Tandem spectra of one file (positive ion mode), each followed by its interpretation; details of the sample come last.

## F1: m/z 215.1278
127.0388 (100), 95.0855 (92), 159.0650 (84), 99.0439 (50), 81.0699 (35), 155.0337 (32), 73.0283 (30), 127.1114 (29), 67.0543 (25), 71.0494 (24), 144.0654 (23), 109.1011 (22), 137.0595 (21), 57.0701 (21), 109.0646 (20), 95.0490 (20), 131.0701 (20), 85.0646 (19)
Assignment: Ion formula probably C11H19O4+. Confidence 0.86. RT 0.2 min.
Fragment ions: 57.0701 = C4H9+ loss of C7H10O4; 67.0543 = C5H7+ loss of C6H12O4; 71.0494 = C4H7O+ loss of C7H12O3; 73.0283 = C3H5O2+ loss of C8H14O2; 81.0699 = C6H9+ loss of C5H10O4; 85.0646 = C5H9O+ loss of C6H10O3; 95.0490 = C6H7O+ loss of C5H12O3; 95.0855 = C7H11+ loss of C4H8O4; 99.0439 = C5H7O2+ loss of C6H12O2; 109.0646 = C7H9O+ loss of C4H10O3; 109.1011 = C8H13+ loss of C3H6O4; 127.0388 = C6H7O3+ loss of C5H12O; 127.1114 = C8H15O+ loss of C3H4O3; 131.0701 = C6H11O3+ loss of C5H8O; 137.0595 = C8H9O2+ loss of C3H10O2; 159.0650 = C7H11O4+ loss of C4H8

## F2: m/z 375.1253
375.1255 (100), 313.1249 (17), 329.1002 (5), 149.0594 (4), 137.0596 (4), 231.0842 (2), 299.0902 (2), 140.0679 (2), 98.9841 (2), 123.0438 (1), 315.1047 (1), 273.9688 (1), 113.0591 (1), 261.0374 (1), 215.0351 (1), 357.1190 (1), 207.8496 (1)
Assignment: C14H24NaO10+; most likely C14H24O10 as [M+Na]+. No structure assigned. Confidence 0.89. RT 0.9 min.
Fragment ions: 113.0591 = C6H9O2+; 123.0438 = C7H7O2+; 137.0596 = C8H9O2+; 149.0594 = C9H9O2+; 231.0842 = C8H16NaO6+ loss of C6H8O4; 313.1249 = C13H22NaO7+ loss of CH2O3; 315.1047 = C12H20NaO8+ loss of C2H4O2; 375.1255 = C14H24NaO10+ precursor

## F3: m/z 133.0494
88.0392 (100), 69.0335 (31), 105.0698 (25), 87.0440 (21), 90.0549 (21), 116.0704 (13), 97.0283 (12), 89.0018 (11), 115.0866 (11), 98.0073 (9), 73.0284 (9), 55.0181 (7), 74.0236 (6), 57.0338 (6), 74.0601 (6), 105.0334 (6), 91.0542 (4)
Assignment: C5H9O4+; most likely C5H8O4 as [M+H]+. No structure assigned. Much of the strong signal is not assigned to this ion. RT 0.2 min.

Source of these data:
Source given for the study: built environment
Mass spectrometer: Q Exactive
Extract: 50% ethanol
Method: C18 positive ESI Q Exactive Plus
Study: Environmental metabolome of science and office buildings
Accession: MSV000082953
